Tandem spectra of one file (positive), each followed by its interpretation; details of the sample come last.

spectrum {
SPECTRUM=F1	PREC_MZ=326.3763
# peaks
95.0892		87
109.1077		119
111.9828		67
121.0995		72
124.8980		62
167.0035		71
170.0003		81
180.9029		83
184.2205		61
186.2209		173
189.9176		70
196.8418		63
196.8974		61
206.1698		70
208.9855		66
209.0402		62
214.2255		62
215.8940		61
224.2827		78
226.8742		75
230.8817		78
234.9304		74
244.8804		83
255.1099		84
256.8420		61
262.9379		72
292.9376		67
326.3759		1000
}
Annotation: Best ion formula, uncertain: C22H48N+. Retention time: 11.1 min.

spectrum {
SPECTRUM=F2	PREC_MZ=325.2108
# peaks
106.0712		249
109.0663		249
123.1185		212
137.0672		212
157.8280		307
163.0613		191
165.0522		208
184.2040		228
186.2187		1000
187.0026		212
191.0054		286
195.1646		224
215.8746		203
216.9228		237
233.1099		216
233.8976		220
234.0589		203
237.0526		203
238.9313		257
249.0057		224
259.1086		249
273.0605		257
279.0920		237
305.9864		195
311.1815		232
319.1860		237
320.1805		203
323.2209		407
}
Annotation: Best ion formula, uncertain: C20H30NaO2+. This ion alone may not settle the call. Much of the strong signal is not assigned to this ion. Retention time: 11.0 min.

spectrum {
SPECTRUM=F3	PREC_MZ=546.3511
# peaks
97.1026		59
104.1057		312 <C5H14NO+>
105.1086		56
135.0798		59 <C9H11O+>
146.9817		231 <C2H5NaO4P+>
177.9936		57
188.9151		60
195.0032		135
207.9912		84
230.9482		60
282.2960		63
321.0818		60
336.8842		57
341.3015		154 <C21H41O3+>
342.3094		79
379.8369		59
400.8596		57
402.8344		66
448.8183		64
461.2594		127 <C21H43NaO7P+ (loss of C5H11N)>
477.2095		94
477.2489		96
487.2768		1000 <C23H45NaO7P+ (loss of C3H9N)>
488.2760		359 <C22H44NNaO7P+ (loss of C4H10)>
489.2940		129 <C23H47NaO7P+ (loss of C3H7N)>
503.5285		56
514.7144		57
546.3518		157 <C26H54NNaO7P+ (precursor)>
}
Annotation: A weak lead: LPC 18:0, C26H54NO7P, [M+Na]+. Retention time: 9.5 min.

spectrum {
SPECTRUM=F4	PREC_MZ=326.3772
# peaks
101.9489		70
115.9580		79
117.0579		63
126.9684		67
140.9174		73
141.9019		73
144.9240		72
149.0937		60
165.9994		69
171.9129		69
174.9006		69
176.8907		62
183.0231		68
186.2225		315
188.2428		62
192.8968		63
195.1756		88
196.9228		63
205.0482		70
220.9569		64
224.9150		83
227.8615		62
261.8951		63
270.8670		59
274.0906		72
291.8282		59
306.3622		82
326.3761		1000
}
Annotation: Best ion formula, uncertain: C22H48N+. Retention time: 11.2 min.

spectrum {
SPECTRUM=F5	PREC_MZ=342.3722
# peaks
97.1011		39 <C7H13+>
112.9897		35
155.1415		52 <C10H19O+ (loss of C12H29N)>
161.0647		33
172.0356		41
180.9531		36
186.1108		33
186.2198		811 <C12H28N+ (loss of C10H20O)>
187.2246		52
202.2140		50
216.9736		33
276.0879		34
283.9940		47
284.8731		33
300.9518		37
340.0184		34
340.3581		127
342.3712		1000 <C22H48NO+ (precursor)>
}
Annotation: Best ion formula, uncertain: C22H48NO+. Retention time: 8.7 min.

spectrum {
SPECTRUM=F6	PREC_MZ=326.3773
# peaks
99.1173		60 <C7H15+>
100.9606		48
123.1184		44
125.1027		55
145.9464		48
162.0436		45
175.9101		45
186.2213		1000 <C12H28N+ (loss of C10H20)>
187.2266		91
193.9319		49
194.9060		63
195.9298		47
199.0230		52
199.1072		47
211.8725		45
215.9242		45
246.8932		48
248.8453		46
248.9709		47
254.9350		50
264.9457		67
269.1411		45
279.8636		48
285.2799		90
297.6743		55
310.3188		63
324.3513		45
326.3758		490 <C22H48N+ (precursor)>
}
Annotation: Tentatively Didecyl-dimethylammonium, CCCCCCCCCC[N+](C)(C)CCCCCCCCCC or a related isomer (C22H48N, [M]+). Retention time: 9.8 min.
Chance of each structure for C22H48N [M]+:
  Didecyl-dimethylammonium, CCCCCCCCCC[N+](C)(C)CCCCCCCCCC (0.58)
  something else (0.42)

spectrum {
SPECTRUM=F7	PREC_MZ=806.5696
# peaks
143.1352		121
146.1005		85
146.9822		100
164.0056		108
184.0720		1000 <C5H15NO4P+>
185.0767		285
216.9258		121
216.9463		97
223.1399		80
238.9099		82
260.8447		75
278.9957		103
285.8250		79
365.7586		77
454.3295		75
465.2240		75
512.8339		121
538.6926		88
559.7641		106
603.5214		79
625.5173		147
649.5573		85
665.2892		93
745.4683		77
746.5054		79 <C43H73NO7P+ (loss of C3H8O)>
750.5046		98 <C42H73NO8P+ (loss of C4H8)>
796.5605		79
804.6910		92
}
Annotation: Ion C46H81NO8P+, likely [M+H]+ of C46H80NO8P; structure open. Class: Glycerophospholipids. Retention time: 13.4 min.

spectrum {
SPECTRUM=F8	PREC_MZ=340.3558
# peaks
99.0788		203
147.1125		75
155.1430		1000 <C10H19O+ (loss of C12H27N)>
156.1460		246
162.9443		84
163.1476		76 <C12H19+ (loss of C10H27NO)>
186.2201		610 <C12H28N+ (loss of C10H18O)>
188.9507		62
200.2006		92 <C12H26NO+ (loss of C10H20)>
202.2168		61 <C12H28NO+ (loss of C10H18)>
204.9543		74
218.9234		61
222.9643		61
224.9479		62
226.0776		64
233.8792		75
234.9243		73
246.1496		61
248.9521		71
259.8747		61
262.0835		79
264.9037		65
266.9223		83
273.8996		62
281.1303		70
281.9551		60
295.1928		121
340.3577		657 <C22H46NO+ (precursor)>
}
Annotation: Best ion formula, uncertain: C22H46NO+. Retention time: 8.8 min.

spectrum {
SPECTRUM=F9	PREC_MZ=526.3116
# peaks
98.9842		70 <H4O4P+>
104.1055		259 <C5H14NO+>
105.1115		75
125.0000		62 <C2H6O4P+>
155.0118		133
167.9800		58
168.0003		53
173.0183		142
184.0733		929 <C5H15NO4P+>
185.0793		93
223.9281		42
258.1050		49
260.0479		70
319.8526		42
341.1054		40
341.3040		1000 <C21H41O3+ (loss of C3H8NO6P)>
342.3059		303
343.3108		69
354.3025		135
355.3102		88
416.2456		43
421.2798		49
506.3557		58
507.3655		58
524.3641		118
}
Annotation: A weak lead: LPS 18:0, C24H48NO9P, [M+H]+. Retention time: 9.4 min.

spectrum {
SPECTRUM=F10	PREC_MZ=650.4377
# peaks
66.9361		70
158.9927		84 <C5H3O6+>
163.0942		86
165.0904		77 <C10H13O2+>
166.0533		69
184.0714		1000 <C5H15NO4P+>
185.0749		151
188.9145		79
209.0690		82
280.9234		81
339.9780		73
362.2081		82 <C17H33NO5P+>
374.8460		71
382.2845		86
411.6904		87
423.0255		74
454.9273		84
473.2377		78
514.9567		97
526.4159		79
540.8236		79
553.3266		70
554.9335		90
557.8441		70
570.3320		73
584.5642		78
635.3267		73
650.4304		170 <C33H65NO9P+ (precursor)>
}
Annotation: Likely the lipid PC 25:1;O (C33H64NO9P, [M+H]+). Retention time: 10.0 min.

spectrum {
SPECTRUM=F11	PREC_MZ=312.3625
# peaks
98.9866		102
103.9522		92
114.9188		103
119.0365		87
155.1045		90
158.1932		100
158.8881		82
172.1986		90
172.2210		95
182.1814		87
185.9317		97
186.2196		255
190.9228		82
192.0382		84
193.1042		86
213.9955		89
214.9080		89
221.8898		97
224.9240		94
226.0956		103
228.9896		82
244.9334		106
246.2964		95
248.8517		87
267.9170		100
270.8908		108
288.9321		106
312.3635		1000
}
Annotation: Best ion formula, uncertain: C21H46N+. Retention time: 9.7 min.

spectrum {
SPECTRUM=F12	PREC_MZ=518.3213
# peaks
104.1056		306 <C5H14NO+>
146.9807		267 <C2H5NaO4P+>
184.0703		49
198.9651		48
313.2724		365 <C19H37O3+>
314.2756		114
335.2525		43 <C19H36NaO3+ (loss of C5H14NO4P)>
415.2147		59
459.2482		1000 <C21H41NaO7P+ (loss of C3H9N)>
460.2477		251
461.2545		58
516.3049		41
518.3226		173 <C24H50NNaO7P+ (precursor)>
}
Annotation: A weak lead: LPC 16:0, C24H50NO7P, [M+Na]+. Retention time: 8.7 min.

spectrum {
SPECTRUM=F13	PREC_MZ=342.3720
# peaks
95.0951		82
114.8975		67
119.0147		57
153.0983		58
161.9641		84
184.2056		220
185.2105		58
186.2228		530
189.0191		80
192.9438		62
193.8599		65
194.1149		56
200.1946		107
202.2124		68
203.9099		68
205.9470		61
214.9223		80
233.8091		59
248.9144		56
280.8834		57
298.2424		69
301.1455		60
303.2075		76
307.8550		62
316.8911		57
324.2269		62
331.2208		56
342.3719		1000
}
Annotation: Best ion formula, uncertain: C22H48NO+. Retention time: 9.4 min.

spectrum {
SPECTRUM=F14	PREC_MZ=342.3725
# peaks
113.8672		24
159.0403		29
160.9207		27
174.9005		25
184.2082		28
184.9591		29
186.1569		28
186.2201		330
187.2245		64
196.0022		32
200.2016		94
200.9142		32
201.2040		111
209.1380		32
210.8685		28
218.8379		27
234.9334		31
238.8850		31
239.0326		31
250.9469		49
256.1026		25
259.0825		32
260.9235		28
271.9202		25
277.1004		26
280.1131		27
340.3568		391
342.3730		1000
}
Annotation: Best ion formula, uncertain: C22H48NO+. Retention time: 8.5 min.

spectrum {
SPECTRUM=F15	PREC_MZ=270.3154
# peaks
130.1565		21
156.1736		38 <C10H22N+ (loss of C8H18)>
158.1897		347 <C10H24N+ (loss of C8H16)>
159.1934		37
186.2220		19 <C12H28N+ (loss of C6H12)>
270.3152		1000 <C18H40N+ (precursor)>
}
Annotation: Likely Dimethyldioctylammonium, CCCCCCCC[N+](C)(C)CCCCCCCC (C18H40N, [M]+). Retention time: 8.4 min.
Chance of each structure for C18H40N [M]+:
  Dimethyldioctylammonium, CCCCCCCC[N+](C)(C)CCCCCCCC (0.82)
  something else (0.18)

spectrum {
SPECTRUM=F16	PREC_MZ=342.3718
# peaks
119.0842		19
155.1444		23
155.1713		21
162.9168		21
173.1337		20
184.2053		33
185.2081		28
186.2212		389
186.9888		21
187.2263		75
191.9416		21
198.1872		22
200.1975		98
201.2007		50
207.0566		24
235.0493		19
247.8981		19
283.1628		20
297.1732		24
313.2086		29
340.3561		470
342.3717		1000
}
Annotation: Best ion formula, uncertain: C22H48NO+. This scan alone may not settle the call. Retention time: 8.4 min.

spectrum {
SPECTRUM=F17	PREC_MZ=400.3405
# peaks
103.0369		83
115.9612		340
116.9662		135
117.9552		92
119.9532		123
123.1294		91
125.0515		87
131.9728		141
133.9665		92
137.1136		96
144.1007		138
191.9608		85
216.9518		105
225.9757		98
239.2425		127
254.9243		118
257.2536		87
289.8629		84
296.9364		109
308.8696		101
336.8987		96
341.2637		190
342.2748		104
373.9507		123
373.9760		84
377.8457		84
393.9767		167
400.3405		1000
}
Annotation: Best ion formula, uncertain: C23H46NO4+. Much of the strong signal is not assigned to this ion. Retention time: 9.2 min.

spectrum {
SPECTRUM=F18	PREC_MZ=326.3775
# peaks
115.9559		18
133.9442		21
141.9589		20
155.9061		17
170.9254		19
184.2043		33 <C12H26N+ (loss of C10H22)>
186.2217		257 <C12H28N+ (loss of C10H20)>
187.2217		66
190.9063		19
198.9080		21
204.0549		17
204.9375		19
207.8421		21
213.8467		19
214.8669		20
217.1425		20
220.8683		24
225.0494		24
234.9305		28
241.8503		19
244.9136		19
245.8812		20
249.8353		18
262.9380		20
285.2834		21
289.7683		19
317.8343		18
326.3770		1000 <C22H48N+ (precursor)>
}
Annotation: Tentatively Didecyl-dimethylammonium, CCCCCCCCCC[N+](C)(C)CCCCCCCCCC or a related isomer (C22H48N, [M]+). Retention time: 10.6 min.
Chance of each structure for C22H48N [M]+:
  Didecyl-dimethylammonium, CCCCCCCCCC[N+](C)(C)CCCCCCCCCC (0.58)
  something else (0.42)

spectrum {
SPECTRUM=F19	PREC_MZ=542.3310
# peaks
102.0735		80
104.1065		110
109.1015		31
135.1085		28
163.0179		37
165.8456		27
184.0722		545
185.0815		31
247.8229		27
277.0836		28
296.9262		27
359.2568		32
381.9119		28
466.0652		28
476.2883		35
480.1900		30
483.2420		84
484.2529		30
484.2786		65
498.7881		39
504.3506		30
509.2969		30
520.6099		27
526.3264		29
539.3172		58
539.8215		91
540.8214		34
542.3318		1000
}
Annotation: Low-mass fragments fit 109.1015 C8H13+, 104.1065 C5H14NO+. Possible markers: 104.1065 (choline). No confident formula. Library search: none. Retention time: 8.5 min.

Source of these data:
Sample origin: Mus musculus
Mass spectrometer: maXis
Preparation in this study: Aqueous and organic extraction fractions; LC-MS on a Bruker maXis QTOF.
Sample metadata: extract: aqueous
Dataset: Mouse dataset
Keywords: Mouse
